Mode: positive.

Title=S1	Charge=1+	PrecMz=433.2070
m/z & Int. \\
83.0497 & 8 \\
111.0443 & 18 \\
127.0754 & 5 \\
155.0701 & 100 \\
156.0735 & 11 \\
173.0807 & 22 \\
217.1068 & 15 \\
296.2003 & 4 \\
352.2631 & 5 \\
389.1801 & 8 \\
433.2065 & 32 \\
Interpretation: Fragments: 217.1068 C10H17O5+, 173.0807 C8H13O4+, 111.0443 C6H7O2+. [M+H]+ of C20H32O10; best candidate, uncertain: 1,4,7,14,17,20-hexaoxacyclohexacosane-8,13,21,26-tetrone, O=C1CCCCC(=O)OCCOCCOC(=O)CCCCC(=O)OCCOCCO1. Likely class: Carboxylic acids and derivatives. tR 350 s.
Possible structures for C20H32O10 [M+H]+ (probability): 0.67 1,4,7,14,17,20-hexaoxacyclohexacosane-8,13,21,26-tetrone, O=C1CCCCC(=O)OCCOCCOC(=O)CCCCC(=O)OCCOCCO1; 0.33 none of these

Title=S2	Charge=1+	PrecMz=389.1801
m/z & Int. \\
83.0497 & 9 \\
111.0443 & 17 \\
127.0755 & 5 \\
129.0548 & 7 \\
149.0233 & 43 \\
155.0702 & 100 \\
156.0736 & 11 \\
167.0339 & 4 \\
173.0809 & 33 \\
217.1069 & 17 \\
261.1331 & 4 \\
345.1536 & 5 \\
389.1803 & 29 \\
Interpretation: Peaks explained: 173.0809 C8H13O4+, 149.0233 C8H5O3+, 111.0443 C6H7O2+. [M+H]+ of C18H28O9; best candidate, uncertain: 1,4,7,14,17-pentaoxacyclotricosane-8,13,18,23-tetrone, O=C1CCCCC(=O)OCCOC(=O)CCCCC(=O)OCCOCCO1. tR 352 s.
Possible structures for C18H28O9 [M+H]+ (probability): 0.65 1,4,7,14,17-pentaoxacyclotricosane-8,13,18,23-tetrone, O=C1CCCCC(=O)OCCOC(=O)CCCCC(=O)OCCOCCO1; 0.35 none of these

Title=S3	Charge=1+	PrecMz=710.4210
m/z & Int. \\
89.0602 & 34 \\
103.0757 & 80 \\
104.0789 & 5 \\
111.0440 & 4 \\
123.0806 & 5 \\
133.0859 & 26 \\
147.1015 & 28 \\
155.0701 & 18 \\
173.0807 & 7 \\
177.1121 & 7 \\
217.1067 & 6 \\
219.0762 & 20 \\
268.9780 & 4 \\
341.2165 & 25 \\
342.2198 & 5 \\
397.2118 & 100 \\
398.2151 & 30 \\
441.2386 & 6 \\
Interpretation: Tentative formulas, best first: C34H65NO12P+ (score 0.13, explains 97%). Small ions: 89.0602 C4H9O2+. Often a marker: 89.0602 (polyethylene glycol unit); isomers are possible. tR 354 s.

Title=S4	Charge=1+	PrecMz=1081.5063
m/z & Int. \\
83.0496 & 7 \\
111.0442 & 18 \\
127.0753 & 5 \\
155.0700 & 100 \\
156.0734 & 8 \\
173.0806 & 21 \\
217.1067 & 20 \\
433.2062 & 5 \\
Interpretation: Peaks explained: 217.1067 C10H17O5+, 173.0806 C8H13O4+, 111.0442 C6H7O2+. Tentative composition C50H81O25+. tR 354 s.

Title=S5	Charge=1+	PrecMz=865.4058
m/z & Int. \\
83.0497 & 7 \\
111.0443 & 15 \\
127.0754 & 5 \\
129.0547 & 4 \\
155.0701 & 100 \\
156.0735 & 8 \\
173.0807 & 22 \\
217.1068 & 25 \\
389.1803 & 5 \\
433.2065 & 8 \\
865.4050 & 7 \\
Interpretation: Peaks explained: 217.1068 C10H17O5+, 173.0807 C8H13O4+, 111.0443 C6H7O2+, 83.0497 C5H7O+. Tentative composition C40H65O20+. tR 355 s.

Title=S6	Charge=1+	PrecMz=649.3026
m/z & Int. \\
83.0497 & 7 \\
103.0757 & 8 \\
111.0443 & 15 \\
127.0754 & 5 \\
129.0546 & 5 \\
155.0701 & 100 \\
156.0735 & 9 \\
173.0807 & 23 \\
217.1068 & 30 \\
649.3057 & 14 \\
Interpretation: Tentative composition C30H49O15+. tR 355 s.
Possible structures for C30H48O15 [M+H]+ (probability): 0.22 O=C1CCCCC(=O)OCCOCCOC(=O)CCCCC(=O)OCCOCCOC(=O)CCCCC(=O)OCCOCCO1 (in silico); 0.78 none of these

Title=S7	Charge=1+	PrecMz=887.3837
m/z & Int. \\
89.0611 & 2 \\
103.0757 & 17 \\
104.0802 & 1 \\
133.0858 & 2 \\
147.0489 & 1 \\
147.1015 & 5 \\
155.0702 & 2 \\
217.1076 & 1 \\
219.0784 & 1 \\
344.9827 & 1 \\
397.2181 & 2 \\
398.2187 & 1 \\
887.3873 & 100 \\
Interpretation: C40H64NaO20+; most likely C40H64O20 as [M+Na]+. No structure assigned. This ion alone may not settle the call. tR 357 s.

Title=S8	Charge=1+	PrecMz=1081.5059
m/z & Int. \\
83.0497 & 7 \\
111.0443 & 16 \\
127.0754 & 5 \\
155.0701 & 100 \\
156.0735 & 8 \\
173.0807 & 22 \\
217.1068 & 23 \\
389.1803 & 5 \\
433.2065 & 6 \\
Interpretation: Peaks explained: 217.1068 C10H17O5+, 173.0807 C8H13O4+, 111.0443 C6H7O2+, 83.0497 C5H7O+. Tentative composition C50H81O25+. tR 360 s.

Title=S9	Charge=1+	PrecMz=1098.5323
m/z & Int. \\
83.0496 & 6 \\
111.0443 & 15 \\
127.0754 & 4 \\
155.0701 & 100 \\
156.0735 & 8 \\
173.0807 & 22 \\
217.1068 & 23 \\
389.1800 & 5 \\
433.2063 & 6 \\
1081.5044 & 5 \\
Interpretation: Peaks explained: 217.1068 C10H17O5+, 173.0807 C8H13O4+, 111.0443 C6H7O2+, 83.0496 C5H7O+. C50H84NO25+; most likely C50H80O25 as [M+NH4]+. No structure assigned. tR 360 s.

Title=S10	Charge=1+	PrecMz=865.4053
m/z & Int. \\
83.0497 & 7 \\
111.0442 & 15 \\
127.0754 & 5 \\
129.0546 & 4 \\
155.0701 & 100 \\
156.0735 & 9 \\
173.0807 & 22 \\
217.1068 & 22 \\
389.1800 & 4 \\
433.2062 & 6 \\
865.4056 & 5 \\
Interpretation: Peaks explained: 389.1800 C18H29O9+, 217.1068 C10H17O5+, 173.0807 C8H13O4+, 127.0754 C7H11O2+, 111.0442 C6H7O2+, 83.0497 C5H7O+. Tentative composition C40H65O20+. tR 360 s.

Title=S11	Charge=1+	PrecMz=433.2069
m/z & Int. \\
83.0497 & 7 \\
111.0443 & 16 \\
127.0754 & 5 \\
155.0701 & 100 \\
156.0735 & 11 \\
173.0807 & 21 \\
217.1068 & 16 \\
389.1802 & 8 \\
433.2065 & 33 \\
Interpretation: Assigned ions: 173.0807 C8H13O4+, 111.0443 C6H7O2+. [M+H]+ of C20H32O10; best candidate, uncertain: 1,4,7,14,17,20-hexaoxacyclohexacosane-8,13,21,26-tetrone, O=C1CCCCC(=O)OCCOCCOC(=O)CCCCC(=O)OCCOCCO1. Likely class: Carboxylic acids and derivatives. tR 361 s.
Possible structures for C20H32O10 [M+H]+ (probability): 0.67 1,4,7,14,17,20-hexaoxacyclohexacosane-8,13,21,26-tetrone, O=C1CCCCC(=O)OCCOCCOC(=O)CCCCC(=O)OCCOCCO1; 0.33 none of these

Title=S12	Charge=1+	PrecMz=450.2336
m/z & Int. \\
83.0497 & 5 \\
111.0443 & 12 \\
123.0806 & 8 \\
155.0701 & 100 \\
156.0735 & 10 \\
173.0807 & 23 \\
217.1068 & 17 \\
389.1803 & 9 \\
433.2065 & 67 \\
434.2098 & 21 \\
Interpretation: Assigned ions: 433.2065 C20H33O10+, 217.1068 C10H17O5+, 173.0807 C8H13O4+. Likely 1,4,7,14,17,20-hexaoxacyclohexacosane-8,13,21,26-tetrone, O=C1CCCCC(=O)OCCOCCOC(=O)CCCCC(=O)OCCOCCO1 (C20H32O10, [M+NH4]+). Likely class: Carboxylic acids and derivatives. tR 363 s.
Possible structures for C20H32O10 [M+NH4]+ (probability): 0.74 1,4,7,14,17,20-hexaoxacyclohexacosane-8,13,21,26-tetrone, O=C1CCCCC(=O)OCCOCCOC(=O)CCCCC(=O)OCCOCCO1; 0.26 none of these

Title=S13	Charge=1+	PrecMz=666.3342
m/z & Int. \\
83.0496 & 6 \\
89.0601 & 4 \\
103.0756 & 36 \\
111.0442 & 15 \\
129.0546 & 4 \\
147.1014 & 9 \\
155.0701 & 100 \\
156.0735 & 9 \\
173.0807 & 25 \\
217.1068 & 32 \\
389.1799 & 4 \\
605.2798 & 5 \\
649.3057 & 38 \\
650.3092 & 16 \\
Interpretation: C30H52NO15+; most likely C30H48O15 as [M+NH4]+. No structure assigned. Likely class: Carboxylic acids and derivatives. A better scan would help confirm this. tR 364 s.
Possible structures for C30H48O15 [M+NH4]+ (probability): 0.17 O=C1CCCCC(=O)OCCOCCOC(=O)CCCCC(=O)OCCOCCOC(=O)CCCCC(=O)OCCOCCO1 (in silico); 0.83 none of these

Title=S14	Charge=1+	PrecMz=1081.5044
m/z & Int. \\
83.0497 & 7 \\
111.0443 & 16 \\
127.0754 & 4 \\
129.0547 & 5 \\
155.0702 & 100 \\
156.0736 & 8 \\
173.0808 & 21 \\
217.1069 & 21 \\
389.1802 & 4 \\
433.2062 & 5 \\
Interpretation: Fragments: 217.1069 C10H17O5+, 173.0808 C8H13O4+. Tentative composition C50H81O25+. tR 365 s.

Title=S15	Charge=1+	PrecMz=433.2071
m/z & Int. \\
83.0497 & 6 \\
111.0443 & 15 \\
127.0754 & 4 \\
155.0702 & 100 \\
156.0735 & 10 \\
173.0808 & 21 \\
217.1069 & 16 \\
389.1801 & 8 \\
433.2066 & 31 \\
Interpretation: Fragment formulas: 217.1069 C10H17O5+, 173.0808 C8H13O4+. [M+H]+ of C20H32O10; best candidate, uncertain: 1,4,7,14,17,20-hexaoxacyclohexacosane-8,13,21,26-tetrone, O=C1CCCCC(=O)OCCOCCOC(=O)CCCCC(=O)OCCOCCO1. Likely class: Carboxylic acids and derivatives. tR 367 s.
Possible structures for C20H32O10 [M+H]+ (probability): 0.67 1,4,7,14,17,20-hexaoxacyclohexacosane-8,13,21,26-tetrone, O=C1CCCCC(=O)OCCOCCOC(=O)CCCCC(=O)OCCOCCO1; 0.33 none of these

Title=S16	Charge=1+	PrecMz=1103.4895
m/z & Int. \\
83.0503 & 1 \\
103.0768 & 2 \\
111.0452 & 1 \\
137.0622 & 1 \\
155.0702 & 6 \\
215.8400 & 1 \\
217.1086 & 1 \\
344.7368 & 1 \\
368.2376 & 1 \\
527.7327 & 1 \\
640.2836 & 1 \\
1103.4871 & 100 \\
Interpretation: Tentative composition C52H79O25+. A better scan would help confirm this. tR 367 s.
Possible structures for C52H78O25 [M+H]+ (probability): 0.11 COCC1OC(OC2C(COCc3ccccc3)OC(C)C(OC)C2OC)C(OC)C(OC)C1OC1OC(CO)C(OC2OC(CO)C(OC3OC4COC(c5ccccc5)OC4C(O)C3O)C(O)C2O)C(OC)C1OC; 0.89 none of these

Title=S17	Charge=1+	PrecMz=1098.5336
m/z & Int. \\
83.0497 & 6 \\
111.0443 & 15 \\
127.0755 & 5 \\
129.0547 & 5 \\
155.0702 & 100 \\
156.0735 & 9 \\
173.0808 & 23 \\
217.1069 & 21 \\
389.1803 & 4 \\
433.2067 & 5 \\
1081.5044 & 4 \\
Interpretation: Main product ions: 217.1069 C10H17O5+, 173.0808 C8H13O4+, 111.0443 C6H7O2+, 83.0497 C5H7O+. C50H84NO25+; most likely C50H80O25 as [M+NH4]+. No structure assigned. tR 367 s.

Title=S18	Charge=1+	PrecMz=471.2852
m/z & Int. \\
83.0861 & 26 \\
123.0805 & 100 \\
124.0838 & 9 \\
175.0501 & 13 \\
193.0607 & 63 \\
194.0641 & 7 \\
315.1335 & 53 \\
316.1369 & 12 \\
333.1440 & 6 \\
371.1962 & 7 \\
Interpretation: Assigned ions: 193.0607 C9H9N2O3+, 123.0805 C8H11O+. Tentative composition C27H39N2O5+. tR 368 s.

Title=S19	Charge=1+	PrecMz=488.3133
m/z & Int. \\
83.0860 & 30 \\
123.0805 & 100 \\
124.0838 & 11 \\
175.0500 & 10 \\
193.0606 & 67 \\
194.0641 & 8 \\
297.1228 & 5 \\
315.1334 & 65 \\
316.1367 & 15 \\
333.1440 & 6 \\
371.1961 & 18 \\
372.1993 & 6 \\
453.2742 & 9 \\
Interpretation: Fragments: 315.1334 C17H19N2O4+, 193.0606 C9H9N2O3+, 123.0805 C8H11O+, 83.0860 C6H11+. C27H42N3O5+; most likely C27H38N2O5 as [M+NH4]+. No structure assigned. tR 368 s.

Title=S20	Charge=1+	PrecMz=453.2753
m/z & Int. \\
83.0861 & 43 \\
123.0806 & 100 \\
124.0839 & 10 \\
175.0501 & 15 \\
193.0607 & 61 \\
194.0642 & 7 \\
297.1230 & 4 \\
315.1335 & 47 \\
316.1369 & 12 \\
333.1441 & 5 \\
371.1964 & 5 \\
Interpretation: Peaks explained: 193.0607 C9H9N2O3+, 123.0806 C8H11O+. Tentative composition C27H37N2O4+. tR 368 s.

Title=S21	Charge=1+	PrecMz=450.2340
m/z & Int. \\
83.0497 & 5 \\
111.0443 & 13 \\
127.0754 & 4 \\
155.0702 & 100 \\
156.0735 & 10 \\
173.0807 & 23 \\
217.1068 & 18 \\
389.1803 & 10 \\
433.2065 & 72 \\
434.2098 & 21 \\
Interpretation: Fragment formulas: 433.2065 C20H33O10+, 173.0807 C8H13O4+. Likely 1,4,7,14,17,20-hexaoxacyclohexacosane-8,13,21,26-tetrone, O=C1CCCCC(=O)OCCOCCOC(=O)CCCCC(=O)OCCOCCO1 (C20H32O10, [M+NH4]+). Likely class: Carboxylic acids and derivatives. tR 370 s.
Possible structures for C20H32O10 [M+NH4]+ (probability): 0.74 1,4,7,14,17,20-hexaoxacyclohexacosane-8,13,21,26-tetrone, O=C1CCCCC(=O)OCCOCCOC(=O)CCCCC(=O)OCCOCCO1; 0.26 none of these

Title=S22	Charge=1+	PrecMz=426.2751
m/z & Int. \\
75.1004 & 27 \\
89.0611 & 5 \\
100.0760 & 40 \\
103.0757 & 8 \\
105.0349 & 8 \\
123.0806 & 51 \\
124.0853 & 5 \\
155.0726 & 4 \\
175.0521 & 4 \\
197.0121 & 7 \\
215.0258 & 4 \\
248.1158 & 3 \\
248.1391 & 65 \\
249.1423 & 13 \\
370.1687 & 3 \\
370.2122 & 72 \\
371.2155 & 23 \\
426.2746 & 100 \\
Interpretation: Peaks explained: 370.2122 C21H28N3O3+, 248.1391 C13H18N3O2+, 123.0806 C8H11O+. Tentative composition C25H36N3O3+. tR 371 s.

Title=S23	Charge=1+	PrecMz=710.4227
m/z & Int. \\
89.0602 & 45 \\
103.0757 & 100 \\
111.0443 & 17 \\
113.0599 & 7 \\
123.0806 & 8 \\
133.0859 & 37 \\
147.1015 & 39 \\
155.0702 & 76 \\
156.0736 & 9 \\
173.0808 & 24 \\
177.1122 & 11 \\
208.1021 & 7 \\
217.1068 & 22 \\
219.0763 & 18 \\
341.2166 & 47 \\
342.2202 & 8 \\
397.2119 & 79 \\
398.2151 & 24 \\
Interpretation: Tentative formulas, best first: C34H65NO12P+ (score 0.21, explains 97%). Small ions: 89.0602 C4H9O2+. Often a marker: 89.0602 (polyethylene glycol unit); isomers are possible. tR 372 s.

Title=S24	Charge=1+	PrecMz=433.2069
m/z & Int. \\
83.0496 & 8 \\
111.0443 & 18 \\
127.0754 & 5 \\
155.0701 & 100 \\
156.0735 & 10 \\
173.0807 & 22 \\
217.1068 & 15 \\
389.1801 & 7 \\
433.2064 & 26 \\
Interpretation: Main product ions: 217.1068 C10H17O5+, 173.0807 C8H13O4+, 111.0443 C6H7O2+, 83.0496 C5H7O+. [M+H]+ of C20H32O10; best candidate, uncertain: 1,4,7,14,17,20-hexaoxacyclohexacosane-8,13,21,26-tetrone, O=C1CCCCC(=O)OCCOCCOC(=O)CCCCC(=O)OCCOCCO1. Likely class: Carboxylic acids and derivatives. tR 372 s.
Possible structures for C20H32O10 [M+H]+ (probability): 0.67 1,4,7,14,17,20-hexaoxacyclohexacosane-8,13,21,26-tetrone, O=C1CCCCC(=O)OCCOCCOC(=O)CCCCC(=O)OCCOCCO1; 0.33 none of these

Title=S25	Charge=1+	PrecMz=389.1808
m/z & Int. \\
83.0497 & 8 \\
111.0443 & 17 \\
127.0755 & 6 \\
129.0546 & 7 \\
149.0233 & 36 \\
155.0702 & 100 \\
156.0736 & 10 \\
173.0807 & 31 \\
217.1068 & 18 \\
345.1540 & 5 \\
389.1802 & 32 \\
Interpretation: Assigned ions: 217.1068 C10H17O5+, 173.0807 C8H13O4+, 149.0233 C8H5O3+. [M+H]+ of C18H28O9; best candidate, uncertain: 1,4,7,14,17-pentaoxacyclotricosane-8,13,18,23-tetrone, O=C1CCCCC(=O)OCCOC(=O)CCCCC(=O)OCCOCCO1. tR 374 s.
Possible structures for C18H28O9 [M+H]+ (probability): 0.65 1,4,7,14,17-pentaoxacyclotricosane-8,13,18,23-tetrone, O=C1CCCCC(=O)OCCOC(=O)CCCCC(=O)OCCOCCO1; 0.35 none of these

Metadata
Source: Homo sapiens
Mass spectrometer: Q Exactive
Study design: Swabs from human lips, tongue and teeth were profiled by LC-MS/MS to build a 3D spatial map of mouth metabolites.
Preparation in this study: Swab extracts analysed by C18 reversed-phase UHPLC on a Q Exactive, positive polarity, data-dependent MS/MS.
Method: C18 RP-UHPLC, Q Exactive, positive mode
Material: mouth swab
Dataset: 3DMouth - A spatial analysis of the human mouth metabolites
Tags: Human, Swab, Mouth, Teeth
